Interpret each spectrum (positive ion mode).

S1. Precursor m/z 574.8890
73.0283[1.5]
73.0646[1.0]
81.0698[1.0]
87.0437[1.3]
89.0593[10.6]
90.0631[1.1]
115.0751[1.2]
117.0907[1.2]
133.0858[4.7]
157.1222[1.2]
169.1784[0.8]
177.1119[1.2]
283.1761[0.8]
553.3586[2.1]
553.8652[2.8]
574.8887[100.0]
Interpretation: By mass alone: 157.1222 C9H17O2+, 117.0907 C6H13O2+, 115.0751 C6H11O2+, 89.0593 C4H9O2+, 87.0437 C4H7O2+, 81.0698 C6H9+, 73.0646 C4H9O+, 73.0283 C3H5O2+. Possible markers: 89.0593 (polyethylene glycol unit). No confident formula. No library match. Elutes at 707 s.

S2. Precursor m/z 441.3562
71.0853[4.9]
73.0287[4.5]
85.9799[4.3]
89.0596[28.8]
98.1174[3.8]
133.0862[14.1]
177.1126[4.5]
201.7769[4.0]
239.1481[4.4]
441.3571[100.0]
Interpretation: By mass alone: 89.0596 C4H9O2+, 73.0287 C3H5O2+, 71.0853 C5H11+. Possible markers: 89.0596 (polyethylene glycol unit). Candidate ion formulas, none certain: C24H50NaO5+, score 0.13. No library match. Elutes at 730 s.

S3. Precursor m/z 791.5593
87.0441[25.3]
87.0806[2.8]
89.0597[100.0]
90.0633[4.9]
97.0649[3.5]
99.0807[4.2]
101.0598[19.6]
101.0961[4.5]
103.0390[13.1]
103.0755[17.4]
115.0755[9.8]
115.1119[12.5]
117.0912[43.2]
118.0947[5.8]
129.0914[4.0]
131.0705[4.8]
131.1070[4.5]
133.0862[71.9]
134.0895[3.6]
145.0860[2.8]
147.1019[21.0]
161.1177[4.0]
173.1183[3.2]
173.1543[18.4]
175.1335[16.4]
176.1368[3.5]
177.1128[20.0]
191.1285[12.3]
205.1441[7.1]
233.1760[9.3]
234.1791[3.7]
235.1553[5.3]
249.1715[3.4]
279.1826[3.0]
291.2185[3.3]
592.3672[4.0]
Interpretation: By mass alone: 147.1019 C7H15O3+, 117.0912 C6H13O2+, 115.1119 C7H15O+, 115.0755 C6H11O2+, 103.0755 C5H11O2+, 103.0390 C4H7O3+, 101.0598 C5H9O2+, 89.0597 C4H9O2+, 87.0441 C4H7O2+. Possible markers: 89.0597 (polyethylene glycol unit). No confident formula. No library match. Elutes at 634 s.

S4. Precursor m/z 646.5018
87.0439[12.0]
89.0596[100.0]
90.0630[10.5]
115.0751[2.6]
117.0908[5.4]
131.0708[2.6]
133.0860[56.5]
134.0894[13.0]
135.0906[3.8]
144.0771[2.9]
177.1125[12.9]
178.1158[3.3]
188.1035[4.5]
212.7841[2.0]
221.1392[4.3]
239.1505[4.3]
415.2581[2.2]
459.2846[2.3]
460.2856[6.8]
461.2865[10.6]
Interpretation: Tentative composition C32H70NO11+. What was isolated is the M+2 isotope of that ion. Elutes at 745 s.

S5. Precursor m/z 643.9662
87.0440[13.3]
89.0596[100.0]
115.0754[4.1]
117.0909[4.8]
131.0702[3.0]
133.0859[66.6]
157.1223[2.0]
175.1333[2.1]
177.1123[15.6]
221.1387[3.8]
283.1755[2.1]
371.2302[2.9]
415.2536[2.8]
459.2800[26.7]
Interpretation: By mass alone: 89.0596 C4H9O2+, 87.0440 C4H7O2+. Possible markers: 89.0596 (polyethylene glycol unit). No confident formula. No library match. Elutes at 738 s.

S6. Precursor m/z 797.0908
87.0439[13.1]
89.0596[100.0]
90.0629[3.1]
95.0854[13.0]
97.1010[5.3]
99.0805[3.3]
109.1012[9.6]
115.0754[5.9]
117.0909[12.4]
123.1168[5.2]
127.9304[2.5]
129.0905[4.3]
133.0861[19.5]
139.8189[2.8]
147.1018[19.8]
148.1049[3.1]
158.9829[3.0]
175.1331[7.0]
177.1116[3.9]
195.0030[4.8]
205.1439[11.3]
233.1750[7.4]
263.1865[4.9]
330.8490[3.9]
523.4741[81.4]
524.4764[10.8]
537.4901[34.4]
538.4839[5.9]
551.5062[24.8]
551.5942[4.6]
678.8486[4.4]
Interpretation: By mass alone: 147.1018 C7H15O3+, 123.1168 C9H15+, 117.0909 C6H13O2+, 115.0754 C6H11O2+, 109.1012 C8H13+, 97.1010 C7H13+, 95.0854 C7H11+, 89.0596 C4H9O2+, 87.0439 C4H7O2+. Possible markers: 89.0596 (polyethylene glycol unit). No confident formula. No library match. Elutes at 743 s.

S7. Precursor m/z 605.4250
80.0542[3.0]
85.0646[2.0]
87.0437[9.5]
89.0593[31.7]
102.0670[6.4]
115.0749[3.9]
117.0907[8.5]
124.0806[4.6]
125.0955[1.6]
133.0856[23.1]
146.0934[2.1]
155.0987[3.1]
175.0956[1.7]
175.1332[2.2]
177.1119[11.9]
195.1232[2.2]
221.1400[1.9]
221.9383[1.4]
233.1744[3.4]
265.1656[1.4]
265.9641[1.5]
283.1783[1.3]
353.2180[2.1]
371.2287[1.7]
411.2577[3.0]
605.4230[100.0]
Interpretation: [M+Na]+ of C30H62O10; probably Polidocanol, CCCCCCCCCCCCOCCOCCOCCOCCOCCOCCOCCOCCOCCO or a near isomer. Class: Organooxygen compounds. Another ion of the same compound would help confirm this. Elutes at 717 s.
Fragment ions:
m/z 605.4230 precursor
m/z 411.2577 C19H39O9+
m/z 371.2287 C16H35O9+
m/z 353.2180 C16H33O8+
m/z 265.1656 C12H25O6+
m/z 233.1744 C12H25O4+
m/z 195.1232 C8H19O5+
m/z 177.1119 C8H17O4+
m/z 175.1332 C9H19O3+
m/z 175.0956 C8H15O4+
m/z 125.0955 C8H13O+
m/z 117.0907 C6H13O2+
m/z 115.0749 C6H11O2+
m/z 89.0593 C4H9O2+
m/z 87.0437 C4H7O2+
m/z 85.0646 C5H9O+

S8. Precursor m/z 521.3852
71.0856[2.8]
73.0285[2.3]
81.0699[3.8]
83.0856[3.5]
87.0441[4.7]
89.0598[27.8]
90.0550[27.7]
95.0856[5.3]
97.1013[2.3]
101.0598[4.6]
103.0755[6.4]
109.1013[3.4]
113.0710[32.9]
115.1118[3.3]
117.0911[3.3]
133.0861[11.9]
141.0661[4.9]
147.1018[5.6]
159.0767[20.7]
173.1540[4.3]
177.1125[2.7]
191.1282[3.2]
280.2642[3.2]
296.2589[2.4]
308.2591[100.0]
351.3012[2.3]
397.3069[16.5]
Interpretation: By mass alone: 159.0767 C6H11N2O3+, 147.1018 C7H15O3+, 113.0710 C5H9N2O+, 103.0755 C5H11O2+, 95.0856 C7H11+, 90.0550 C3H8NO2+, 89.0598 C4H9O2+. Possible markers: 89.0598 (polyethylene glycol unit). No confident formula. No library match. Elutes at 615 s.

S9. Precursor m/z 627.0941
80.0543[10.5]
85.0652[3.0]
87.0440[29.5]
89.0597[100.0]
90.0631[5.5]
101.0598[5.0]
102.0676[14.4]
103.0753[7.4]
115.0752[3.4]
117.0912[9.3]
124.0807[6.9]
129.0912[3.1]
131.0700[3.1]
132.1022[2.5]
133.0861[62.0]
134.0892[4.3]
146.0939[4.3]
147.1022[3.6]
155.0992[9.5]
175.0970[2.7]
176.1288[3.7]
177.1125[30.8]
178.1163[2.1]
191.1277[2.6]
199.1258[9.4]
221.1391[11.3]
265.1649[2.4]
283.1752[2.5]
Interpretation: By mass alone: 117.0912 C6H13O2+, 103.0753 C5H11O2+, 101.0598 C5H9O2+, 89.0597 C4H9O2+, 87.0440 C4H7O2+. Possible markers: 89.0597 (polyethylene glycol unit). No confident formula. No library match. Elutes at 591 s.

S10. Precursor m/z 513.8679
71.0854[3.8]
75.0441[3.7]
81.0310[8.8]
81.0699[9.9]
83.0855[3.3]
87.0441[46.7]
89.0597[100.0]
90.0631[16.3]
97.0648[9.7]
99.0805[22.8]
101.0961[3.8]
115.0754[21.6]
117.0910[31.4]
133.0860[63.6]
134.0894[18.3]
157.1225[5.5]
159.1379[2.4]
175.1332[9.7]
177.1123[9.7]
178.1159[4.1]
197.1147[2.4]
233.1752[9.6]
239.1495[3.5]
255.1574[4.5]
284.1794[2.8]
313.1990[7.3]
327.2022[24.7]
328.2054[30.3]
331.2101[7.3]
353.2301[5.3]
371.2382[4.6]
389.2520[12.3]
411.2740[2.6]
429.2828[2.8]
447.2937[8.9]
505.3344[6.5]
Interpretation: By mass alone: 157.1225 C9H17O2+, 117.0910 C6H13O2+, 115.0754 C6H11O2+, 99.0805 C6H11O+, 97.0648 C6H9O+, 89.0597 C4H9O2+, 87.0441 C4H7O2+, 81.0699 C6H9+. Possible markers: 89.0597 (polyethylene glycol unit). No confident formula. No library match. Elutes at 697 s.

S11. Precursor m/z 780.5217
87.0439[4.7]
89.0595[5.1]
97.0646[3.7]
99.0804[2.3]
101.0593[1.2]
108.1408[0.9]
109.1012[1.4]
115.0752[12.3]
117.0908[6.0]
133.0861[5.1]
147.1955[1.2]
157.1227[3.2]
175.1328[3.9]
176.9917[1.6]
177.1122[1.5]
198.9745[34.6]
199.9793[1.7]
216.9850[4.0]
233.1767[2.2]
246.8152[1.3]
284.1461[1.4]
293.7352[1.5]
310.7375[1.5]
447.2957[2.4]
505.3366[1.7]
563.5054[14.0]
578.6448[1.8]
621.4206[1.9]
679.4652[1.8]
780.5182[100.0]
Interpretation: By mass alone: 157.1227 C9H17O2+, 117.0908 C6H13O2+, 115.0752 C6H11O2+, 99.0804 C6H11O+, 97.0646 C6H9O+, 89.0595 C4H9O2+, 87.0439 C4H7O2+. No confident formula. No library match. Elutes at 759 s.

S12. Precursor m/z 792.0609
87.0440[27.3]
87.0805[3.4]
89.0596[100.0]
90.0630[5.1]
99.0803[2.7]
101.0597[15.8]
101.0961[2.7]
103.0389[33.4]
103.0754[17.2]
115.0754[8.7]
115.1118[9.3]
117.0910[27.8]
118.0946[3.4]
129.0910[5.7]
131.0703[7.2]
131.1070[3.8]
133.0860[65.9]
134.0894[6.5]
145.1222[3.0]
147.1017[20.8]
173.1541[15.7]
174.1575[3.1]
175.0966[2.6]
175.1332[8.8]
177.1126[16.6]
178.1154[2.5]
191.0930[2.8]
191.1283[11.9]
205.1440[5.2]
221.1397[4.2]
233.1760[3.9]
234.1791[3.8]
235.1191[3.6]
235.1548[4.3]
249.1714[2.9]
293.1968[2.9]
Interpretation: By mass alone: 173.1541 C10H21O2+, 147.1017 C7H15O3+, 131.0703 C6H11O3+, 129.0910 C7H13O2+, 117.0910 C6H13O2+, 115.1118 C7H15O+, 115.0754 C6H11O2+, 103.0754 C5H11O2+, 103.0389 C4H7O3+, 101.0597 C5H9O2+, 89.0596 C4H9O2+, 87.0440 C4H7O2+. Possible markers: 89.0596 (polyethylene glycol unit). No confident formula. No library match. Elutes at 632 s.

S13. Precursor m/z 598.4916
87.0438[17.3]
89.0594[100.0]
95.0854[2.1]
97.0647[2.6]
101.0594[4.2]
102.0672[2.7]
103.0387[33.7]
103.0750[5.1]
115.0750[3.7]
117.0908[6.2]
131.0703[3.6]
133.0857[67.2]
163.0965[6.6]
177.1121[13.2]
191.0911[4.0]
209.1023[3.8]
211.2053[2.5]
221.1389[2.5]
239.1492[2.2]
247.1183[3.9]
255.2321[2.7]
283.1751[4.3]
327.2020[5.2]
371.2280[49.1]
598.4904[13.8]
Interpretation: C31H68NO9+; most likely C31H64O9 as [M+NH4]+. No structure assigned. Elutes at 669 s.
Candidates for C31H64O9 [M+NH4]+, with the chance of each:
CCCCCCCCCCCCCCCOCCOCCOCCOCCOCCOCCOCCOCCO, p=26%
CCCCCCCCCCCCCC(C)OCCOCCOCCOCCOCCOCCOCCOCCO (in silico), p=5%
CC(C)CCCC(C)CCCC(C)CCOCCOCCOCCOCCOCCOCCOCCOCCO, p=4%
none of these, p=65%
Fragment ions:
m/z 598.4904 precursor
m/z 371.2280 C16H35O9+
m/z 327.2020 C14H31O8+
m/z 283.1751 C12H27O7+
m/z 191.0911 C8H15O5+
m/z 163.0965 C7H15O4+
m/z 117.0908 C6H13O2+
m/z 103.0750 C5H11O2+
m/z 103.0387 C4H7O3+
m/z 101.0594 C5H9O2+
m/z 87.0438 C4H7O2+

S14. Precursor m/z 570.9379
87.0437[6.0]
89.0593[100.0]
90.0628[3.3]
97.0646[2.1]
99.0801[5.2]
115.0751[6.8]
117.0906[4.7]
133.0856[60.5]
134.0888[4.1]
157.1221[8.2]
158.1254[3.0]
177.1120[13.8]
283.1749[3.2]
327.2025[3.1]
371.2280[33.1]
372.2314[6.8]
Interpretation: By mass alone: 157.1221 C9H17O2+, 115.0751 C6H11O2+, 99.0801 C6H11O+, 89.0593 C4H9O2+, 87.0437 C4H7O2+. Possible markers: 89.0593 (polyethylene glycol unit). No confident formula. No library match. Elutes at 706 s.

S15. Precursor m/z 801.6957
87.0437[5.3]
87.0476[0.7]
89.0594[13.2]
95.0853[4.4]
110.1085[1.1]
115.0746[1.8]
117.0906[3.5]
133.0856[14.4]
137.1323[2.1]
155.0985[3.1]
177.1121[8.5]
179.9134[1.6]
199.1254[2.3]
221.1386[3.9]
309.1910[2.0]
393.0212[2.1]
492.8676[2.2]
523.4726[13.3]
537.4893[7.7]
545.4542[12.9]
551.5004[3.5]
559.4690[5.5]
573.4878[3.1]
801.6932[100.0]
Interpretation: Tentative composition C49H94NaO6+. Elutes at 716 s.
Fragment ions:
m/z 801.6932 precursor
m/z 559.4690 C34H64NaO4+
m/z 551.5004 C33H68NaO4+
m/z 545.4542 C33H62NaO4+
m/z 537.4893 C34H65O4+
m/z 523.4726 C33H63O4+
m/z 137.1323 C10H17+
m/z 117.0906 C6H13O2+
m/z 115.0746 C6H11O2+
m/z 95.0853 C7H11+
m/z 87.0437 C4H7O2+

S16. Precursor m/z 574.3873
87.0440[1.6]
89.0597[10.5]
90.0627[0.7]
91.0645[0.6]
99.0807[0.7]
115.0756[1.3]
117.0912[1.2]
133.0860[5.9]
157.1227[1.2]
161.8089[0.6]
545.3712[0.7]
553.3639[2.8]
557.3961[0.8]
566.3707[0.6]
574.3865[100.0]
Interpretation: Candidate ion formulas, none certain: C30H57NO7P+, score 0.51. The first would be C30H56NO7P as [M+H]+. If C30H57NO7P+: fragment formulas: 157.1227 C9H17O2+, 117.0912 C6H13O2+, 115.0756 C6H11O2+, 99.0807 C6H11O+, 87.0440 C4H7O2+. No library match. Elutes at 707 s.

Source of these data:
Source: Burkholderia
MS platform: Orbitrap ID-X
Method: Orbitrap ID-X LC-MS/MS
Extract: XAD resin
Title: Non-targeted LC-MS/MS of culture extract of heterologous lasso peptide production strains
